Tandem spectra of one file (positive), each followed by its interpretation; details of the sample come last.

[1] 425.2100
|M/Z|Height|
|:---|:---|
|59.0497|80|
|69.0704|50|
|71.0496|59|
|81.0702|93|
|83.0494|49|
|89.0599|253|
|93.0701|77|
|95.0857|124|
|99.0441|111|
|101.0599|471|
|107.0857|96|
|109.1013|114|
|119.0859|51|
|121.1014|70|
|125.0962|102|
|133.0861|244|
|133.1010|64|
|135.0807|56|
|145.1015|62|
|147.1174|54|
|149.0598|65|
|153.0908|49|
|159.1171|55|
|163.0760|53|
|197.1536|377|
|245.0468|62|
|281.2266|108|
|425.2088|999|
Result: Fragments with one fitting formula: 159.1171 C12H15+, 147.1174 C11H15+, 145.1015 C11H13+, 133.1010 C10H13+, 121.1014 C9H13+, 119.0859 C9H11+, 109.1013 C8H13+, 107.0857 C8H11+, 95.0857 C7H11+, 93.0701 C7H9+, 89.0599 C4H9O2+, 81.0702 C6H9+, 69.0704 C5H9+, 59.0497 C3H7O+. Possible markers: 89.0599 (polyethylene glycol unit). Candidate ion formulas, none certain: C22H34O6P+, score 0.44. Retention time: 3.1 min.

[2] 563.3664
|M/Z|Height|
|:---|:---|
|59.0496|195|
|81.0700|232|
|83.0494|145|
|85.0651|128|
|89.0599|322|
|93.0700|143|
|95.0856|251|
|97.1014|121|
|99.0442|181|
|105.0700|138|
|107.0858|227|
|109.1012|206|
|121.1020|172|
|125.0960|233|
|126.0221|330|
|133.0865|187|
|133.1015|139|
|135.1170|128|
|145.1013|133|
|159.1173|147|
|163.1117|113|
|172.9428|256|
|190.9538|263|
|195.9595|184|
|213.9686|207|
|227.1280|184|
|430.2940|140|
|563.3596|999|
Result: Fragments with one fitting formula: 159.1173 C12H15+, 145.1013 C11H13+, 135.1170 C10H15+, 133.1015 C10H13+, 121.1020 C9H13+, 109.1012 C8H13+, 107.0858 C8H11+, 105.0700 C8H9+, 97.1014 C7H13+, 95.0856 C7H11+, 93.0700 C7H9+, 89.0599 C4H9O2+, 81.0700 C6H9+, 59.0496 C3H7O+. Possible markers: 89.0599 (polyethylene glycol unit). Retention time: 3.2 min.

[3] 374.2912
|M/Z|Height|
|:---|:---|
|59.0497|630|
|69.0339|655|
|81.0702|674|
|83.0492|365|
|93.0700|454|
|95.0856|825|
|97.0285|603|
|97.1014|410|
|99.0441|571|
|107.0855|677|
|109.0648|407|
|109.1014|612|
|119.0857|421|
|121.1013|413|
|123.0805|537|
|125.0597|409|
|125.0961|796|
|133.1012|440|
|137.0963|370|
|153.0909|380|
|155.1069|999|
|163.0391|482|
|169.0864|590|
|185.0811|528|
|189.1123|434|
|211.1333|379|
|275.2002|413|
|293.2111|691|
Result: Best ion formula, uncertain: C20H40NO5+. Confidence 0.56. Retention time: 3.2 min.
Peak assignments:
  59.0497 = C3H7O+
  69.0339 = C4H5O+
  81.0702 = C6H9+
  83.0492 = C5H7O+
  93.0700 = C7H9+
  95.0856 = C7H11+
  97.0285 = C5H5O2+
  97.1014 = C7H13+
  99.0441 = C5H7O2+
  107.0855 = C8H11+
  109.0648 = C7H9O+
  109.1014 = C8H13+
  119.0857 = C9H11+
  121.1013 = C9H13+
  123.0805 = C8H11O+
  125.0597 = C7H9O2+
  125.0961 = C8H13O+
  133.1012 = C10H13+
  137.0963 = C9H13O+
  153.0909 = C9H13O2+
  155.1069 = C9H15O2+
  169.0864 = C9H13O3+
  185.0811 = C9H13O4+
  189.1123 = C9H17O4+
  275.2002 = C18H27O2+ (loss of C2H13NO3)
  293.2111 = C18H29O3+ (loss of C2H11NO2)

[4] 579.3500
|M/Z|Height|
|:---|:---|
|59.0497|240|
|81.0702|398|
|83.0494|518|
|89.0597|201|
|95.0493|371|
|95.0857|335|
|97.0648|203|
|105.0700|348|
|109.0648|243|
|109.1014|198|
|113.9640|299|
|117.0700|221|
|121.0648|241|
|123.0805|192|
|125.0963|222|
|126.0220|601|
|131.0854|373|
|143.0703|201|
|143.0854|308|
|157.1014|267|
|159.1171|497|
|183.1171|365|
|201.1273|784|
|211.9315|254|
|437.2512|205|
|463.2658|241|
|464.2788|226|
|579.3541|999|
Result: Fragments with one fitting formula: 159.1171 C12H15+, 157.1014 C12H13+, 143.0854 C11H11+, 131.0854 C10H11+, 117.0700 C9H9+, 109.1014 C8H13+, 105.0700 C8H9+, 95.0857 C7H11+, 89.0597 C4H9O2+, 81.0702 C6H9+, 59.0497 C3H7O+. Possible markers: 89.0597 (polyethylene glycol unit). Retention time: 3.2 min.

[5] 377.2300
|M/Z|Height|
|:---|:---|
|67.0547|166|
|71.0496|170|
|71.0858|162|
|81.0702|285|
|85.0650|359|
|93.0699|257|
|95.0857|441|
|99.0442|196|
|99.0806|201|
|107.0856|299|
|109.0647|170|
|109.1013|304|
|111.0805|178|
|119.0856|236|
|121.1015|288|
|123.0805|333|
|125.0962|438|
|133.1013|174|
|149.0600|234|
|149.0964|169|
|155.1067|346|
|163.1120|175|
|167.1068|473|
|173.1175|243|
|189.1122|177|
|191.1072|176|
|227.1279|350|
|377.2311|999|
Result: Best ion formula, uncertain: C22H33O5+. This scan alone may not settle the call. Confidence 0.77. Retention time: 3.2 min.
Peak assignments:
  67.0547 = C5H7+
  71.0496 = C4H7O+
  71.0858 = C5H11+
  81.0702 = C6H9+
  85.0650 = C5H9O+
  93.0699 = C7H9+
  95.0857 = C7H11+
  99.0442 = C5H7O2+
  99.0806 = C6H11O+
  107.0856 = C8H11+
  109.0647 = C7H9O+
  109.1013 = C8H13+
  111.0805 = C7H11O+
  119.0856 = C9H11+
  121.1015 = C9H13+
  123.0805 = C8H11O+
  125.0962 = C8H13O+
  133.1013 = C10H13+
  149.0600 = C9H9O2+
  149.0964 = C10H13O+
  155.1067 = C9H15O2+
  163.1120 = C11H15O+
  167.1068 = C10H15O2+
  173.1175 = C9H17O3+
  189.1122 = C9H17O4+
  191.1072 = C12H15O2+
  227.1279 = C12H19O4+
  377.2311 = precursor

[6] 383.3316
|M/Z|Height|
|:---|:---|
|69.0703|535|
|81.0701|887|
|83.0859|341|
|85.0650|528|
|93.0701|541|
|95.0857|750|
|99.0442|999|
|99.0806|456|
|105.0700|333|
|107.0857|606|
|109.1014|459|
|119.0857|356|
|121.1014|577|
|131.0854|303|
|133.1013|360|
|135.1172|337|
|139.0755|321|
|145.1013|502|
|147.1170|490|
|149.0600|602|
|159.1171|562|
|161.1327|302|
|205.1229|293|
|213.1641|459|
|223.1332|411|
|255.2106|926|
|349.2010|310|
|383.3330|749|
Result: Best ion formula, uncertain: C27H43O+. Likely class: Steroids and steroid derivatives. Confidence 0.77. Retention time: 3.2 min.
Peak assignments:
  69.0703 = C5H9+
  81.0701 = C6H9+
  83.0859 = C6H11+
  85.0650 = C5H9O+
  93.0701 = C7H9+
  95.0857 = C7H11+
  99.0806 = C6H11O+
  105.0700 = C8H9+
  107.0857 = C8H11+
  109.1014 = C8H13+
  119.0857 = C9H11+
  121.1014 = C9H13+
  131.0854 = C10H11+
  133.1013 = C10H13+
  135.1172 = C10H15+
  145.1013 = C11H13+
  147.1170 = C11H15+
  159.1171 = C12H15+
  161.1327 = C12H17+
  213.1641 = C16H21+
  255.2106 = C19H27+
  383.3330 = precursor

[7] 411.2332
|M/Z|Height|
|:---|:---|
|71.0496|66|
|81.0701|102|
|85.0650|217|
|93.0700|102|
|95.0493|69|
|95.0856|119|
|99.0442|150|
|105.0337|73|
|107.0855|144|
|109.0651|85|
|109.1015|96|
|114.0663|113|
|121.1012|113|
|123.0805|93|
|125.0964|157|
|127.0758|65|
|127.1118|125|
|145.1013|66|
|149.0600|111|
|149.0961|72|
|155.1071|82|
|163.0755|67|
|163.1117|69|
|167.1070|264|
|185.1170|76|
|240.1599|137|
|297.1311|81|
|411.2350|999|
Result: Fragments with one fitting formula: 145.1013 C11H13+, 121.1012 C9H13+, 109.1015 C8H13+, 107.0855 C8H11+, 95.0856 C7H11+, 93.0700 C7H9+, 81.0701 C6H9+. Candidate ion formulas, none certain: C17H35N2O9+, score 0.18. Retention time: 3.2 min.

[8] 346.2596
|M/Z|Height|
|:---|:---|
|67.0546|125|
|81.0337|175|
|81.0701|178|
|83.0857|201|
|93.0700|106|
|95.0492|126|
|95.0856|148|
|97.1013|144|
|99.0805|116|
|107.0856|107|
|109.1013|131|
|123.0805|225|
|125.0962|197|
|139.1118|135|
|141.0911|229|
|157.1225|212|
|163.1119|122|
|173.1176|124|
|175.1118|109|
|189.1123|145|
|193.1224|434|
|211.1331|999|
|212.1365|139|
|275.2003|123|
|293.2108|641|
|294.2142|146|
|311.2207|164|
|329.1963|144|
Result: Ion C18H36NO5+, likely [M+NH4]+ of C18H32O5; structure open. Confidence 0.98. Retention time: 3.2 min.
Peak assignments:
  67.0546 = C5H7+
  81.0337 = C5H5O+
  81.0701 = C6H9+
  83.0857 = C6H11+
  93.0700 = C7H9+
  95.0492 = C6H7O+
  95.0856 = C7H11+
  97.1013 = C7H13+
  99.0805 = C6H11O+
  107.0856 = C8H11+
  109.1013 = C8H13+
  123.0805 = C8H11O+
  125.0962 = C8H13O+
  139.1118 = C9H15O+
  141.0911 = C8H13O2+
  157.1225 = C9H17O2+
  163.1119 = C11H15O+
  173.1176 = C9H17O3+
  175.1118 = C12H15O+
  189.1123 = C9H17O4+
  275.2003 = C18H27O2+ (loss of H9NO3)
  293.2108 = C18H29O3+ (loss of 2 H2O + NH3)
  311.2207 = C18H31O4+ (loss of H2O + NH3)

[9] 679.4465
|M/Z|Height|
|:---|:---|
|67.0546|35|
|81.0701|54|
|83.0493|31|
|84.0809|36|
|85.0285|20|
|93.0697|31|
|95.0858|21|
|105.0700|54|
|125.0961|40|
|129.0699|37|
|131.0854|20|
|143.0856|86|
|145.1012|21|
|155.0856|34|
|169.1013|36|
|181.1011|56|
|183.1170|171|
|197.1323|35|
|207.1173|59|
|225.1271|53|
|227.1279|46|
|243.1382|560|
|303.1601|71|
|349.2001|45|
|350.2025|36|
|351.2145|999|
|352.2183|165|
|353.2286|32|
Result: Fragments with one fitting formula: 143.0856 C11H11+, 105.0700 C8H9+, 81.0701 C6H9+. Retention time: 3.2 min.

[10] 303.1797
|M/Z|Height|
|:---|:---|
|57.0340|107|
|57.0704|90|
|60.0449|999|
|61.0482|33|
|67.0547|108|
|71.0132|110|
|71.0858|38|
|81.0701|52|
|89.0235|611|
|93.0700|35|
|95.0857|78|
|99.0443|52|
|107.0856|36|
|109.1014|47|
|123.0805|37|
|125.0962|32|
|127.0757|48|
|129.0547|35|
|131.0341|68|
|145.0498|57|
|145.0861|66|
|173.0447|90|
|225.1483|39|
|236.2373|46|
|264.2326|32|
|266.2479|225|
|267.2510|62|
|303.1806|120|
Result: Best ion formula, uncertain: C15H27O6+. Much of the strong signal is not assigned to this ion. Retention time: 3.2 min.

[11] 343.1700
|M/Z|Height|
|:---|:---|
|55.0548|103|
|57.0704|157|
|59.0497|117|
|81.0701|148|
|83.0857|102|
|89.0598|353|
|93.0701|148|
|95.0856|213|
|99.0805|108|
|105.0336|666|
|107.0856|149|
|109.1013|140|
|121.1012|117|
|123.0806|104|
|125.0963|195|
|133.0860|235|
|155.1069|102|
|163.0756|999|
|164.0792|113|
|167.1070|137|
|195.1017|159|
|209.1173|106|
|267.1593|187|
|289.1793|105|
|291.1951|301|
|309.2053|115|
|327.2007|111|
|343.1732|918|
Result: Fragments with one fitting formula: 121.1012 C9H13+, 109.1013 C8H13+, 107.0856 C8H11+, 95.0856 C7H11+, 93.0701 C7H9+, 89.0598 C4H9O2+, 83.0857 C6H11+, 81.0701 C6H9+, 59.0497 C3H7O+, 57.0704 C4H9+, 55.0548 C4H7+. Possible markers: 89.0598 (polyethylene glycol unit). Retention time: 3.2 min.

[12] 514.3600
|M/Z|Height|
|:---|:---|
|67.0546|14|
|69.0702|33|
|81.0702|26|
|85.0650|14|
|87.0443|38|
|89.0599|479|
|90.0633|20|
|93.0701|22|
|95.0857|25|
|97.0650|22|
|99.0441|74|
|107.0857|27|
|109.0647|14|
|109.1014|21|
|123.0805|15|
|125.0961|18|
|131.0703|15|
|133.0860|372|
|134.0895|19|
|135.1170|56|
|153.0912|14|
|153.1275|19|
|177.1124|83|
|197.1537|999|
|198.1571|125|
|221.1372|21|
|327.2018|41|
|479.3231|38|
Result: Ion C24H52NO10+, likely [M+NH4]+ of C24H48O10; structure open. This scan alone may not settle the call. Confidence 0.80. Retention time: 3.2 min.
Peak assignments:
  89.0599 = C4H9O2+
  99.0441 = C5H7O2+
  133.0860 = C6H13O3+
  135.1170 = C10H15+
  177.1124 = C8H17O4+
  197.1537 = C12H21O2+
  327.2018 = C14H31O8+

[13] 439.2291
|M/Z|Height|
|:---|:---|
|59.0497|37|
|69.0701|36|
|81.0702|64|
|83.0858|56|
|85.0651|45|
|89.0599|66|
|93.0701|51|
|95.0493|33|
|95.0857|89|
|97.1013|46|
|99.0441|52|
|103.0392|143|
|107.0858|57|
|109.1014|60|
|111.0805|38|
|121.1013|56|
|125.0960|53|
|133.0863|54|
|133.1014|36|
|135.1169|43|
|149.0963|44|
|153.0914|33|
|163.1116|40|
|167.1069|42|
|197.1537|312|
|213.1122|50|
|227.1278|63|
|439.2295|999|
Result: Ion C21H36NaO8+, likely [M+Na]+ of C21H36O8; structure open. This scan alone may not settle the call. Confidence 0.87. Retention time: 3.2 min.
Peak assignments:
  59.0497 = C3H7O+
  69.0701 = C5H9+
  81.0702 = C6H9+
  83.0858 = C6H11+
  85.0651 = C5H9O+
  89.0599 = C4H9O2+
  93.0701 = C7H9+
  95.0493 = C6H7O+
  95.0857 = C7H11+
  97.1013 = C7H13+
  99.0441 = C5H7O2+
  103.0392 = C4H7O3+
  107.0858 = C8H11+
  109.1014 = C8H13+
  111.0805 = C7H11O+
  121.1013 = C9H13+
  125.0960 = C8H13O+
  133.0863 = C6H13O3+
  133.1014 = C10H13+
  135.1169 = C10H15+
  149.0963 = C10H13O+
  153.0914 = C9H13O2+
  163.1116 = C11H15O+
  167.1069 = C10H15O2+
  197.1537 = C12H21O2+
  213.1122 = C11H17O4+
  227.1278 = C12H19O4+
  439.2295 = precursor

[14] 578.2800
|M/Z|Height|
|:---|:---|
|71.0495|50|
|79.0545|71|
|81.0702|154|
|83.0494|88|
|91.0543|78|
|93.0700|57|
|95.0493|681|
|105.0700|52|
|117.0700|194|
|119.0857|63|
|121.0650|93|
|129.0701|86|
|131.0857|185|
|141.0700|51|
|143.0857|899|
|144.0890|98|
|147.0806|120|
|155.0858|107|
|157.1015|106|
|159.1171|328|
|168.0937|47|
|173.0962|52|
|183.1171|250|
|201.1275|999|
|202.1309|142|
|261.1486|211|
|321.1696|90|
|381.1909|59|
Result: Ion C26H44NO13+, likely [M+NH4]+ of C26H40O13; structure open. Confidence 0.88. Retention time: 3.2 min.
Peak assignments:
  71.0495 = C4H7O+
  79.0545 = C6H7+
  81.0702 = C6H9+
  83.0494 = C5H7O+
  91.0543 = C7H7+
  93.0700 = C7H9+
  95.0493 = C6H7O+
  105.0700 = C8H9+
  117.0700 = C9H9+
  119.0857 = C9H11+
  121.0650 = C8H9O+
  129.0701 = C10H9+
  131.0857 = C10H11+
  141.0700 = C11H9+
  143.0857 = C11H11+
  147.0806 = C10H11O+
  155.0858 = C12H11+
  157.1015 = C12H13+
  159.1171 = C12H15+
  173.0962 = C12H13O+
  183.1171 = C14H15+
  201.1275 = C14H17O+
  261.1486 = C16H21O3+
  321.1696 = C18H25O5+
  381.1909 = C20H29O7+

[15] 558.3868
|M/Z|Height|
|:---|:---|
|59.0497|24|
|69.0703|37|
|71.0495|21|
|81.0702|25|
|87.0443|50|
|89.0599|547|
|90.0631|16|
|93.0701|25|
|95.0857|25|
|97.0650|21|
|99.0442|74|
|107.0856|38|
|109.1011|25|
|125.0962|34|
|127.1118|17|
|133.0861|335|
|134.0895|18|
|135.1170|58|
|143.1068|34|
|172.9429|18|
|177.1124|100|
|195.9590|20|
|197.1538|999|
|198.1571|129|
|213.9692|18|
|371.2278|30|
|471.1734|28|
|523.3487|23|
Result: Fragments with one fitting formula: 135.1170 C10H15+, 89.0599 C4H9O2+. Possible markers: 89.0599 (polyethylene glycol unit). Retention time: 3.2 min.

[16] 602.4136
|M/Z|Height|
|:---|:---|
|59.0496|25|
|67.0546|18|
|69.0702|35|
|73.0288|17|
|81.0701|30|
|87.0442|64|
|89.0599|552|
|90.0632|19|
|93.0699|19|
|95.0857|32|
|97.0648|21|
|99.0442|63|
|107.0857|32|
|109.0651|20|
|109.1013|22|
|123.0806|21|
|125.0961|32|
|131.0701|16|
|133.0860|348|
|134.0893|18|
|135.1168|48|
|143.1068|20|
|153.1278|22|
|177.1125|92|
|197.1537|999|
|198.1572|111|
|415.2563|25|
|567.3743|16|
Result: Fragments with one fitting formula: 89.0599 C4H9O2+, 87.0442 C4H7O2+. Possible markers: 89.0599 (polyethylene glycol unit). Retention time: 3.2 min.

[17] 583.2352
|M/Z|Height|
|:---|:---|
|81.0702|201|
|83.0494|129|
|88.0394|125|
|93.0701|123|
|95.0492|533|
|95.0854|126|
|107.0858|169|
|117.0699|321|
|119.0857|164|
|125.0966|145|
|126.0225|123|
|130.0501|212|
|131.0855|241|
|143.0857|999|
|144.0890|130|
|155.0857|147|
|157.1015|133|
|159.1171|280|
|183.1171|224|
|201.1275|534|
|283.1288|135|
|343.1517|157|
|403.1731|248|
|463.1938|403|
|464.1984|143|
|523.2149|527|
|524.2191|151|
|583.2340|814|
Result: Best ion formula, uncertain: C26H40NaO13+. Confidence 0.74. Retention time: 3.2 min.
Peak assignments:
  81.0702 = C6H9+
  83.0494 = C5H7O+
  93.0701 = C7H9+
  95.0492 = C6H7O+
  95.0854 = C7H11+
  107.0858 = C8H11+
  117.0699 = C9H9+
  119.0857 = C9H11+
  125.0966 = C8H13O+
  131.0855 = C10H11+
  143.0857 = C11H11+
  155.0857 = C12H11+
  157.1015 = C12H13+
  159.1171 = C12H15+
  183.1171 = C14H15+
  201.1275 = C14H17O+
  283.1288 = C16H20NaO3+
  343.1517 = C18H24NaO5+
  403.1731 = C20H28NaO7+
  523.2149 = C24H36NaO11+ (loss of C2H4O2)
  583.2340 = precursor

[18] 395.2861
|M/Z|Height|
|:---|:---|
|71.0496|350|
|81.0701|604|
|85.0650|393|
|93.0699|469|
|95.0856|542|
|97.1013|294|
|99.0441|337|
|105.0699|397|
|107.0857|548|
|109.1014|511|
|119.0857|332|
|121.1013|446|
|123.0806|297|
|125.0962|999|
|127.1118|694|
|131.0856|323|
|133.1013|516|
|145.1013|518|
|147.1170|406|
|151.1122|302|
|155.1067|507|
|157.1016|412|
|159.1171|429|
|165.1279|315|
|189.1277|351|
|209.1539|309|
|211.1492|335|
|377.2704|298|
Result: Fragments with one fitting formula: 159.1171 C12H15+, 157.1016 C12H13+, 147.1170 C11H15+, 145.1013 C11H13+, 133.1013 C10H13+, 131.0856 C10H11+, 121.1013 C9H13+, 119.0857 C9H11+, 109.1014 C8H13+, 107.0857 C8H11+, 105.0699 C8H9+, 97.1013 C7H13+, 95.0856 C7H11+, 93.0699 C7H9+, 81.0701 C6H9+. Retention time: 3.2 min.

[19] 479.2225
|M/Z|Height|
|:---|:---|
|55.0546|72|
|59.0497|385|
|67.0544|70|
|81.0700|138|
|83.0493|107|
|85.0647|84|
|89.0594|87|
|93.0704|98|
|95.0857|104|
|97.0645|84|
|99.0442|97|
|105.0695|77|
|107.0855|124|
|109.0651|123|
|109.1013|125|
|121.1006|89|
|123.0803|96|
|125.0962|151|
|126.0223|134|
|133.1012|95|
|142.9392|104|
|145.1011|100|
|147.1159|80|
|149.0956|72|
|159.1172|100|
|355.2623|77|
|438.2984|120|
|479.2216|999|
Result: Fragments with one fitting formula: 159.1172 C12H15+, 145.1011 C11H13+, 133.1012 C10H13+, 109.1013 C8H13+, 107.0855 C8H11+, 105.0695 C8H9+, 95.0857 C7H11+, 93.0704 C7H9+, 89.0594 C4H9O2+, 81.0700 C6H9+, 67.0544 C5H7+, 59.0497 C3H7O+, 55.0546 C4H7+. Possible markers: 89.0594 (polyethylene glycol unit). Candidate ion formulas, none certain: C32H31O4+, score 0.35; C20H35N2O11+, score 0.13. Retention time: 3.2 min.

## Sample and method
Organism or sample type: Homo sapiens
Mass spectrometer: Q Exactive
Material: feces
Method: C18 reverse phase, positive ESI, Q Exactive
Time: day 4
Extract: ethanol-water (9:1)
